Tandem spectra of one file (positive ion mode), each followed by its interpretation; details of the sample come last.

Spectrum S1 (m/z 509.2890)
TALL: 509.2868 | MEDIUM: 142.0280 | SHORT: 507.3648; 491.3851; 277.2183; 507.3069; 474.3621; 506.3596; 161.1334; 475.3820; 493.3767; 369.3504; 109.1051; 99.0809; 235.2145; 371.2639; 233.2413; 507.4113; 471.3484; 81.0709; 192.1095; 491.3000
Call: Ion formula probably C29H42NaO6+. Another ion of the same compound would help confirm this. tR 9.6 min.

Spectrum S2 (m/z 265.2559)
TALL: 265.2545 [precursor] | MEDIUM: 247.2469 | SHORT: 135.1177 [C10H15+ (C8H18O lost)]; 109.1009 [C8H13+ (C10H20O lost)]; 121.1013 [C9H13+ (C9H20O lost)]; 95.0866 [C7H11+ (C11H22O lost)]; 85.0654 [C5H9O+ (C13H24 lost)]; 83.0853 [C6H11+ (C12H22O lost)]; 81.0704 [C6H9+ (C12H24O lost)]; 97.0634 [C6H9O+ (C12H24 lost)]; 149.1337 [C11H17+ (C7H16O lost)]; 93.0707 [C7H9+ (C11H24O lost)]; 248.2490; 97.1018 [C7H13+ (C11H20O lost)]; 111.1202; 207.1148; 107.0841; 263.2421; 79.0532 [C6H7+ (C12H26O lost)]; 110.1034; 123.1218; 125.0940
Call: Composition C18H33O+; not identified further. Possibly formed in the source. tR 9.8 min.

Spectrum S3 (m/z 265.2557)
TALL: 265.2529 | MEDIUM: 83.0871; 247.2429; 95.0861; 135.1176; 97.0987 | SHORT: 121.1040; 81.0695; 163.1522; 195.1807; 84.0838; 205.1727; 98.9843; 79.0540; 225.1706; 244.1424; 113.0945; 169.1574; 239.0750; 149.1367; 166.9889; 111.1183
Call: Composition C18H33O+; not identified further. Possibly formed in the source. tR 9.7 min.

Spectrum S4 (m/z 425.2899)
TALL: 425.2891 [precursor] | MEDIUM: 165.0926 [C10H13O2+] | SHORT: 201.1306 [C14H17O+]; 219.1435; 191.1064 [C12H15O2+]; 405.3387; 177.0988; 409.3552; 175.1130 [C12H15O+]; 371.3060; 179.1073 [C11H15O2+]; 357.2978; 149.1005; 119.0821; 376.7750; 166.0898; 97.1058; 350.0918; 423.3152; 162.1081; 115.0551 [C9H7+]; 423.3512
Call: Ion formula probably C24H41O6+. This scan alone may not settle the call. tR 10.1 min.

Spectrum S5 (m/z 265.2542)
TALL: 265.2561 | MEDIUM: 121.1028 [C9H13+ (C9H20O lost)]; 83.0856 [C6H11+ (C12H22O lost)]; 247.2422 [C18H31+ (H2O lost)] | SHORT: 135.1164 [C10H15+ (C8H18O lost)]; 123.1180 [C9H15+ (C9H18O lost)]; 95.0851 [C7H11+ (C11H22O lost)]; 97.0972; 96.0901; 79.0565 [C6H7+ (C12H26O lost)]; 81.0695 [C6H9+ (C12H24O lost)]; 138.1413; 151.1525; 263.2507; 93.0715 [C7H9+ (C11H24O lost)]; 112.0330; 123.0828 [C8H11O+ (C10H22 lost)]; 91.0530 [C7H7+ (C11H26O lost)]; 176.9797; 97.0676; 127.1172; 153.1653 [C11H21+ (C7H12O lost)]
Call: Ion C18H33O+, likely [M+H-H2O]+ of C18H34O2; structure open. tR 9.8 min.

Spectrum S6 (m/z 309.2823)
TALL: 263.2413 [C18H31O+ (C2H6O lost)]; 309.2785 [precursor]; 245.2274 [C18H29+ (C2H8O2 lost)] | MEDIUM: 97.1018 [C7H13+]; 121.1013 [C9H13+ (C11H24O2 lost)]; 111.1201; 161.1380; 163.1485 [C12H19+ (C8H18O2 lost)]; 193.1588 [C13H21O+ (C7H16O lost)]; 149.1341 [C11H17+ (C9H20O2 lost)]; 264.2440; 135.1177 [C10H15+ (C10H22O2 lost)]; 151.1518; 181.1682; 179.1822 [C13H23+ (C7H14O2 lost)]; 207.1782; 203.1842; 179.1481; 105.0718 [C8H9+]; 199.1673; 246.2281; 151.1147
Call: A weak lead: FA 18:2 ethyl ester, C20H36O2, [M+H]+. tR 9.8 min.

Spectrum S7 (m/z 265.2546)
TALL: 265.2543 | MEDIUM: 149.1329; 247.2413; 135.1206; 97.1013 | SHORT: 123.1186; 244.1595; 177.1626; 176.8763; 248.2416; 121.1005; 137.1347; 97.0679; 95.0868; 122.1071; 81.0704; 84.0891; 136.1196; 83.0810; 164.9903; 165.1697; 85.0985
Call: Composition C18H33O+; not identified further. Possibly formed in the source. tR 9.7 min.

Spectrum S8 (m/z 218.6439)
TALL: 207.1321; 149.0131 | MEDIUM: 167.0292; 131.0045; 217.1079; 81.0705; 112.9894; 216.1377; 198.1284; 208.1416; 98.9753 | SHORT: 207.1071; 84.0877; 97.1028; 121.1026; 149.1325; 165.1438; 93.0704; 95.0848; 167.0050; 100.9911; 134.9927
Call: No annotation. tR 9.9 min.

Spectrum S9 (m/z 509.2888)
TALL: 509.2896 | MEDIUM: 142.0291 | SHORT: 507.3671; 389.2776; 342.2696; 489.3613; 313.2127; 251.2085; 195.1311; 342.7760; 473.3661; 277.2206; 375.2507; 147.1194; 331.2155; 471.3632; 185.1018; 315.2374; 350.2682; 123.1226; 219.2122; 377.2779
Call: Ion formula probably C29H42NaO6+. Another ion of the same compound would help confirm this. tR 9.6 min.

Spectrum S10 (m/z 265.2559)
TALL: 265.2550 [precursor] | MEDIUM: 247.2468; 121.1008 [C9H13+ (C9H20O lost)]; 135.1185 [C10H15+ (C8H18O lost)]; 83.0861 [C6H11+ (C12H22O lost)] | SHORT: 95.0860 [C7H11+ (C11H22O lost)]; 109.1032 [C8H13+ (C10H20O lost)]; 248.2496; 191.1821 [C14H23+ (C4H10O lost)]; 97.1029 [C7H13+ (C11H20O lost)]; 149.1349 [C11H17+ (C7H16O lost)]; 151.1508 [C11H19+ (C7H14O lost)]; 107.0886; 123.1177 [C9H15+ (C9H18O lost)]; 139.1147; 153.1331; 81.0708 [C6H9+ (C12H24O lost)]; 163.1526; 125.0975 [C8H13O+ (C10H20 lost)]; 165.1681; 137.1357; 122.1074
Call: Composition C18H33O+; not identified further. Likely class: Fatty Acyls. Possibly formed in the source. tR 9.8 min.

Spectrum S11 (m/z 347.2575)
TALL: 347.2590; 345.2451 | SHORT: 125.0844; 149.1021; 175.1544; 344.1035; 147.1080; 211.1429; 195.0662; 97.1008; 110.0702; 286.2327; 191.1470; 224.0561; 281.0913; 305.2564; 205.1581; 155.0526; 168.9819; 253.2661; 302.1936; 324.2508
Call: Ion formula probably C20H36NaO3+. This scan alone may not settle the call. tR 10.1 min.

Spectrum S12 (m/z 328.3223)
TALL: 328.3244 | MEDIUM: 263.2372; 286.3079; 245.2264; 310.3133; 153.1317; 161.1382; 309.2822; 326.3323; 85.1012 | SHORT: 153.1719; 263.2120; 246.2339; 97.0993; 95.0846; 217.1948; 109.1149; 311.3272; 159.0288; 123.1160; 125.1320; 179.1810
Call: Ion formula probably C20H42NO2+. tR 10.0 min.

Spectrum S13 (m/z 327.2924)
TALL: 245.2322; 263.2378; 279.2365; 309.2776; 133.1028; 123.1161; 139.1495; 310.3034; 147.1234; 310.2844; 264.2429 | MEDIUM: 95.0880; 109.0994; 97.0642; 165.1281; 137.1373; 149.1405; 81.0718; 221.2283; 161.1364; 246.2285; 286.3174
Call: Ion formula probably C20H39O3+. Some main peaks are unassigned, so the spectrum may be mixed. tR 9.9 min.

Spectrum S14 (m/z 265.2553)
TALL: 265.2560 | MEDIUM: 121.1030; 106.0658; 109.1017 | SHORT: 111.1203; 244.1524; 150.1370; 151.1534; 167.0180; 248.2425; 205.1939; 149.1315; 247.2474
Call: Composition C18H33O+; not identified further. This scan alone may not settle the call. tR 9.7 min.

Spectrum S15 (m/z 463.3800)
TALL: 427.3596 [C29H47O2+ (2 H2O lost)]; 165.0931 [C10H13O2+] | MEDIUM: 428.3599 | SHORT: 461.3276; 205.1240 [C13H17O2+]; 445.3689 [C29H49O3+ (H2O lost)]; 177.0953; 166.0996; 203.1078 [C13H15O2+]
Call: [M+H]+ of C29H50O4; a weak lead is Cc1c(C)c2c(c(C)c1O)CCC(C)(CCCC(C)CCCC(C)(O)CCCC(C)(C)O)O2 or something close to it. tR 10.1 min.
Chance of each structure for C29H50O4 [M+H]+: Cc1c(C)c2c(c(C)c1O)CCC(C)(CCCC(C)CCCC(C)(O)CCCC(C)(C)O)O2: 0.37; CC1=C(C)C(=O)C(CCC(C)(O)CCCC(C)CCCC(C)CCCC(C)(C)O)=C(C)C1=O: 0.10; Cc1c(C)c2c(c(C)c1O)CCC(C)(CCCC(C)CC(O)CC(C)CCCC(C)(C)O)O2: 0.09; Cc1c(C)c2c(c(C)c1O)CC(O)C(C)(CCCC(C)CCCC(C)CCCC(C)CO)O2 (in silico): 0.04; not listed: 0.40

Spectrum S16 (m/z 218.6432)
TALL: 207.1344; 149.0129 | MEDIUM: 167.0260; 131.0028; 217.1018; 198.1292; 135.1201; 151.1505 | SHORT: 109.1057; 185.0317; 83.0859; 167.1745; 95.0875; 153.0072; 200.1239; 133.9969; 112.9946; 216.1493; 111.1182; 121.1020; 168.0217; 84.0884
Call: Not annotated. tR 9.9 min.

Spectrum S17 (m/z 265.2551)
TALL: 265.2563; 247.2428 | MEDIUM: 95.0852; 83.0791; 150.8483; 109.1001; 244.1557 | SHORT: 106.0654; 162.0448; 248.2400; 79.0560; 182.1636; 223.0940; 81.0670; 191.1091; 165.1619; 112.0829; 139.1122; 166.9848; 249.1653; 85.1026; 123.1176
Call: Ion formula probably C18H33O+. Possibly formed in the source. tR 9.7 min.

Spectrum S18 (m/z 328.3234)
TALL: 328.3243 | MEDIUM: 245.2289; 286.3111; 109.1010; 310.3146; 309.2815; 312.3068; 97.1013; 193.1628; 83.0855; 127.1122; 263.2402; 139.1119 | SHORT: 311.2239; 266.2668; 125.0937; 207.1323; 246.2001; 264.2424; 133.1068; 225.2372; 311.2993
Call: Ion formula probably C20H42NO2+. tR 9.9 min.

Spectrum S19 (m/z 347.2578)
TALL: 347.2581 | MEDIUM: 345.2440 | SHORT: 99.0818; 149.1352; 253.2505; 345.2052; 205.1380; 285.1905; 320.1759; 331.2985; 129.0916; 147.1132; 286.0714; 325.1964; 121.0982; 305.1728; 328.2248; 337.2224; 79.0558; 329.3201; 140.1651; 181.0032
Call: Ion formula probably C20H36NaO3+. This scan alone may not settle the call. tR 10.1 min.

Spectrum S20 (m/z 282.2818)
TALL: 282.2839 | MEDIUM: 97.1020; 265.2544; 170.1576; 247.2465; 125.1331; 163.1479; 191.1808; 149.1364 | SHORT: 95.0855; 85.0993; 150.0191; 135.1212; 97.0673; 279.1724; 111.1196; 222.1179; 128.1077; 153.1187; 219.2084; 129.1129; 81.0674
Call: Likely the lipid FA 18:1 amide (C18H35NO, [M+H]+). tR 9.6 min.

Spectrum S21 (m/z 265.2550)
TALL: 265.2550 [precursor] | MEDIUM: 83.0873 [C6H11+ (C12H22O lost)]; 247.2439 [C18H31+ (H2O lost)]; 121.1007 [C9H13+ (C9H20O lost)]; 135.1204; 95.0851 [C7H11+ (C11H22O lost)]; 81.0707 [C6H9+ (C12H24O lost)] | SHORT: 149.1373; 163.1505 [C12H19+ (C6H14O lost)]; 109.1039; 111.0822 [C7H11O+ (C11H22 lost)]; 244.1571; 177.1641 [C13H21+ (C5H12O lost)]; 107.0863 [C8H11+ (C10H22O lost)]; 248.2478; 123.1181 [C9H15+ (C9H18O lost)]; 111.1170 [C8H15+ (C10H18O lost)]; 151.1505 [C11H19+ (C7H14O lost)]; 82.0712; 136.9742; 183.1768 [C12H23O+ (C6H10 lost)]; 195.1567
Call: Composition C18H33O+; not identified further. Likely class: Fatty Acyls. tR 10.0 min.

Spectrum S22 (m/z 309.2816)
TALL: 309.2812 [precursor]; 263.2401 [C18H31O+ (C2H6O lost)]; 245.2284 [C18H29+ (C2H8O2 lost)]; 119.0898; 109.1004 [C8H13+]; 149.1309; 246.2317 | MEDIUM: 81.0693 [C6H9+]; 105.0704 [C8H9+]; 123.1141; 135.1169 [C10H15+ (C10H22O2 lost)]; 151.1510; 163.1495 [C12H19+ (C8H18O2 lost)]; 264.2365; 165.1649 [C12H21+ (C8H16O2 lost)]; 95.0893; 161.1332 [C12H17+ (C8H20O2 lost)]; 219.2138 [C16H27+ (C4H10O2 lost)]; 83.0867 [C6H11+]; 93.0705 [C7H9+]; 153.1274 [C10H17O+ (C10H20O lost)]; 179.1862
Call: Likely the lipid FA 18:2 ethyl ester (C20H36O2, [M+H]+). tR 9.8 min.

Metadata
Organism or sample type: Mus musculus
Instrument: maXis
Study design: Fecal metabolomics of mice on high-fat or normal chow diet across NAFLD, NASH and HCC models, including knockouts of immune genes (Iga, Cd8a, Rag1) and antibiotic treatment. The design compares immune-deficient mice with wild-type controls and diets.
Sample: genotype: Cd8a knockout; strain: C57Bl/6; extract: ethanol-water (9:1); health: NASH, HCC, CD8KO; treatment: high-fat diet; time: 11 months; antibiotics: none; material: feces; method: reverse phase C18, ESI positive, maXis Impact HD
Title: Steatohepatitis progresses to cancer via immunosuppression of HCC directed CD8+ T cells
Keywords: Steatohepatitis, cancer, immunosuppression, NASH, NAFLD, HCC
